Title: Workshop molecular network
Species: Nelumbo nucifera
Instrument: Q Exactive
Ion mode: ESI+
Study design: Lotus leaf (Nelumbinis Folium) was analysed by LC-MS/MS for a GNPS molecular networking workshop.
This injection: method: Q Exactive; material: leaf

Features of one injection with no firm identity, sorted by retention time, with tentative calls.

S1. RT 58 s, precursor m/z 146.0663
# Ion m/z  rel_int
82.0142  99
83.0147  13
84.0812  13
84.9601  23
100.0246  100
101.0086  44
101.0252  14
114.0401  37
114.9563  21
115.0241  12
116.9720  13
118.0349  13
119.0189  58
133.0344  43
Mass differences fit C2H4 to 118.0349, CH4O to 114.0401, C2H7N to 101.0086, C2H6O to 100.0246.

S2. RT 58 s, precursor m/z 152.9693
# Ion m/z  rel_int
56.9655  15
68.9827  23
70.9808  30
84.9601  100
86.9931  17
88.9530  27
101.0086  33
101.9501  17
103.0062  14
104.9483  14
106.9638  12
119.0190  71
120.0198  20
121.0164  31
Mass differences fit CH2O2 to 106.9638, CH2O2 + H2O to 88.9530.

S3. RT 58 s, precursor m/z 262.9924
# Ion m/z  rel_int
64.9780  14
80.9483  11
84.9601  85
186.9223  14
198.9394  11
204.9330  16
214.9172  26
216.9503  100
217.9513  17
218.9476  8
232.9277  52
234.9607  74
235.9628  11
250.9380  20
Reads as inorganic or metal-containing ion.

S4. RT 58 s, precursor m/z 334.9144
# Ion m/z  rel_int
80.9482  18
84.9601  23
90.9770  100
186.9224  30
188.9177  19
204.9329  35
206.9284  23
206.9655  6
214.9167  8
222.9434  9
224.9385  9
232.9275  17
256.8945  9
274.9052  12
Reads as inorganic or metal-containing ion.

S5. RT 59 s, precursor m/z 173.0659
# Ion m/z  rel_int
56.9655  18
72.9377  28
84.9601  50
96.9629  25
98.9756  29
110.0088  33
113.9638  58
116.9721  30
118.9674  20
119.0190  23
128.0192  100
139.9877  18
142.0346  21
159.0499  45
Unassigned.

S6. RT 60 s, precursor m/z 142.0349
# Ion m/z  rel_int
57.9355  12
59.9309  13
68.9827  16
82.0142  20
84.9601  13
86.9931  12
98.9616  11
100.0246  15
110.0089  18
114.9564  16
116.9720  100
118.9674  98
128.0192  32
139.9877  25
Mass differences fit CH4O to 110.0089, C2H2O to 100.0246, C2H4O2 to 82.0142.

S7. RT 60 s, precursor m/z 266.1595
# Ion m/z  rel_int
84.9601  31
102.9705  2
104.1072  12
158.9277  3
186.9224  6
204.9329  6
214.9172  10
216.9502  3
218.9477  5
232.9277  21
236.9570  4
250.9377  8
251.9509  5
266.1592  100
Mass differences fit C6H10O5 to 104.1072. Low-mass fragments fit 104.1072 C5H14NO+. Often a marker: 104.1072 (choline); isomers are possible.

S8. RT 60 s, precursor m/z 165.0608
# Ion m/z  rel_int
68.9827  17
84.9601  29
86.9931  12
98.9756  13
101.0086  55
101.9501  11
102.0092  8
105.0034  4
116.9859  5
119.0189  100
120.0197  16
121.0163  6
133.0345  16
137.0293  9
Mass differences fit CH4O to 133.0345, C2H6O to 119.0189.

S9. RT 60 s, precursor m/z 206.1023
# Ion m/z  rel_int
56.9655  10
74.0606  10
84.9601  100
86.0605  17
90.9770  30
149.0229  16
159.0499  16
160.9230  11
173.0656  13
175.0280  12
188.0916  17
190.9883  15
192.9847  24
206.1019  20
Ion formula probably C8H16NO5+. Some main peaks are unassigned, so the spectrum may be mixed.

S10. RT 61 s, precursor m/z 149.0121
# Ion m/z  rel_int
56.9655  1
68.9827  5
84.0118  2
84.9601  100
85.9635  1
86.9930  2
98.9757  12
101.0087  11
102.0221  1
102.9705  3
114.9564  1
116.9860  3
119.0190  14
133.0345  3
Reads as inorganic or metal-containing ion.

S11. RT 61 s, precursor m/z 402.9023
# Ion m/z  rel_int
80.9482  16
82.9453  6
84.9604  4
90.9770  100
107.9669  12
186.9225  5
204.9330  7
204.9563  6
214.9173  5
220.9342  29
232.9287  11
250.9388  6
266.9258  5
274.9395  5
Reads as inorganic or metal-containing ion.

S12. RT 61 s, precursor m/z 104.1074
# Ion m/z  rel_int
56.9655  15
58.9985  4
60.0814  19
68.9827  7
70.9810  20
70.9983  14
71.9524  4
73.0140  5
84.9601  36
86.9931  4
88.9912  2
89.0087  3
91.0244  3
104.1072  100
Ion formula probably C5H14NO+. This spectrum alone may not be enough to confirm it.

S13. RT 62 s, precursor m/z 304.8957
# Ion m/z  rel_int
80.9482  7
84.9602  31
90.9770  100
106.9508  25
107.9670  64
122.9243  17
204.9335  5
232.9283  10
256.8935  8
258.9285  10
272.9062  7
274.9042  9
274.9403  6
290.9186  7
Reads as inorganic or metal-containing ion.

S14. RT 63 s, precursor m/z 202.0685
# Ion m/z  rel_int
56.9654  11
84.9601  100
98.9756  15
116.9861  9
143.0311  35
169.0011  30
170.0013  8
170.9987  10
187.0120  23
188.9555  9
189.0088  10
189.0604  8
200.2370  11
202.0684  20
Ion formula probably C6H13NNaO5+. This spectrum alone may not be enough to confirm it. Some main peaks are unassigned, so the spectrum may be mixed.

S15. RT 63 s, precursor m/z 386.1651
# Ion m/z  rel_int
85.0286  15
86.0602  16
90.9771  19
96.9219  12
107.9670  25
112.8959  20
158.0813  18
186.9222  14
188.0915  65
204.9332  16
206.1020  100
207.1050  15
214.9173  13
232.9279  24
Likely formula C14H27NO11 ([M+H]+, ion C14H28NO11+).
Ranked candidates for C14H27NO11 [M+H]+: 0.10 beta-Galp-(1->3)-GalNAc-OH, CC(=O)NC(CO)C(OC1OC(CO)C(O)C(O)C1O)C(O)C(O)CO; 0.04 beta-Glcp-(1->4)-GlcpOCH2CH2NH2, NCCOC1OC(CO)C(OC2OC(CO)C(O)C(O)C2O)C(O)C1O; 0.04 NCCOC1C(OCC2OC(O)C(O)C(O)C2O)OC(CO)C(O)C1O; 0.82 not listed
Fragment ions: 206.1020 C8H16NO5+ (C6H12O6 lost); 188.0915 C8H14NO4+ (C6H14O7 lost); 158.0813 C7H12NO3+; 86.0602 C4H8NO+; 85.0286 C4H5O2+

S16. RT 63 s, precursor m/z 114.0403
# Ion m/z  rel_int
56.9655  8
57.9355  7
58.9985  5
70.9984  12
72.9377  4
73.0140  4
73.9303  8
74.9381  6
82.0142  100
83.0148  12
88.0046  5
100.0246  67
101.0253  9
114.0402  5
Likely magnesium adduct ion: MgC3H8NO2+.

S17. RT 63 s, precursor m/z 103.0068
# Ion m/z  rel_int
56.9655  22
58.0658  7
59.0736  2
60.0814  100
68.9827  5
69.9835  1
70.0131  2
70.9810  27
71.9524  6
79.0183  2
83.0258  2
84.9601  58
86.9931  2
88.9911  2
Reads as inorganic or metal-containing ion. This scan alone may not settle the call.

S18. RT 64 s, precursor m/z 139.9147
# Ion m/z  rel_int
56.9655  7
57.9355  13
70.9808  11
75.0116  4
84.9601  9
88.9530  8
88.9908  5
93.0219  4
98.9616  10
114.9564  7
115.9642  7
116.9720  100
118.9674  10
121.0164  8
Reads as inorganic or metal-containing ion.

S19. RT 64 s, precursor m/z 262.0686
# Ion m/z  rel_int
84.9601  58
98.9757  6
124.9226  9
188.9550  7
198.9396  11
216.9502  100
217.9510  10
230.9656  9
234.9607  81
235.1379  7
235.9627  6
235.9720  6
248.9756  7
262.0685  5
Ion formula probably C8H17KNO6+. This ion alone may not settle the call. Some main peaks are unassigned, so the spectrum may be mixed.

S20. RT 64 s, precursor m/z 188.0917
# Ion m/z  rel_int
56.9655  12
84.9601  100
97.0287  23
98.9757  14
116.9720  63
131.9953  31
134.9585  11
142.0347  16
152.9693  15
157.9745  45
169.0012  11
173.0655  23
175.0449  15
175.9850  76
Ion formula probably C8H14NO4+. Some main peaks are unassigned, so the spectrum may be mixed.

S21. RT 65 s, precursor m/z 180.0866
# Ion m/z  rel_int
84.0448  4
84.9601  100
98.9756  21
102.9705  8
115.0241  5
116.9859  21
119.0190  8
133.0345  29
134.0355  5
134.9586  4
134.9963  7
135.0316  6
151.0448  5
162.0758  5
The ion is C6H14NO5+. This ion alone may not settle the call. Some main peaks are unassigned, so the spectrum may be mixed.

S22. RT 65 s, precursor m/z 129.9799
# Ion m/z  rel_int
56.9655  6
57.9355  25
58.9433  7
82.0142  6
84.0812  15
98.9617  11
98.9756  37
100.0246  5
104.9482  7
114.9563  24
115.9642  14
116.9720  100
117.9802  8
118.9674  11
Reads as inorganic or metal-containing ion.

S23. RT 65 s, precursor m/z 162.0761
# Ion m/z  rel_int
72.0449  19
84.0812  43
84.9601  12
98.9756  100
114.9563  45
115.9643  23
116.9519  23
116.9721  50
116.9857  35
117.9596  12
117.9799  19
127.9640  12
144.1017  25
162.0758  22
The ion is C6H12NO4+. Some main peaks are unassigned, so the spectrum may be mixed.

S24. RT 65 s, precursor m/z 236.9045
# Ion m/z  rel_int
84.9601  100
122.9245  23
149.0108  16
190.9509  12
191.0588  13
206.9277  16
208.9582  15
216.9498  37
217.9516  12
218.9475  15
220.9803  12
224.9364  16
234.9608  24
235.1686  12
Reads as inorganic or metal-containing ion.

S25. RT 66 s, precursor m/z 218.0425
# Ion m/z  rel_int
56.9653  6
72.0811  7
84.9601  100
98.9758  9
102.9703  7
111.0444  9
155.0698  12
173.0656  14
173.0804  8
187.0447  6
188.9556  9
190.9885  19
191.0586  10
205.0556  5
Low-mass fragments fit 111.0444 C6H7O2+.

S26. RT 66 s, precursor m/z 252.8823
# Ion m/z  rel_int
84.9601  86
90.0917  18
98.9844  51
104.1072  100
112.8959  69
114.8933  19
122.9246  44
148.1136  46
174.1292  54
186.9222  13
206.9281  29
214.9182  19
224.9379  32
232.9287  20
Reads as inorganic or metal-containing ion.

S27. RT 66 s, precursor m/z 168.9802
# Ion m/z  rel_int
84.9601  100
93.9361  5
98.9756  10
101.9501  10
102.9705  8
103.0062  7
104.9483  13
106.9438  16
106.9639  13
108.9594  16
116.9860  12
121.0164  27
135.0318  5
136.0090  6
Reads as inorganic or metal-containing ion.

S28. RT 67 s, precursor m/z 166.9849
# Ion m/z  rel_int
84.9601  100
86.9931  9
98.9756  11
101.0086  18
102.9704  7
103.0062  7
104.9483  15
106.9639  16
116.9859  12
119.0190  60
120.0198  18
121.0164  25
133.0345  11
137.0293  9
Likely calcium adduct ion: CaCH4N4O2Na+.

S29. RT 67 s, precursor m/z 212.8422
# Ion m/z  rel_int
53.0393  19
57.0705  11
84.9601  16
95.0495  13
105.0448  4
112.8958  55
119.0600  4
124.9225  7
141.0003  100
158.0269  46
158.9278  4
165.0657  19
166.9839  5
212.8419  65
No confident match or formula.
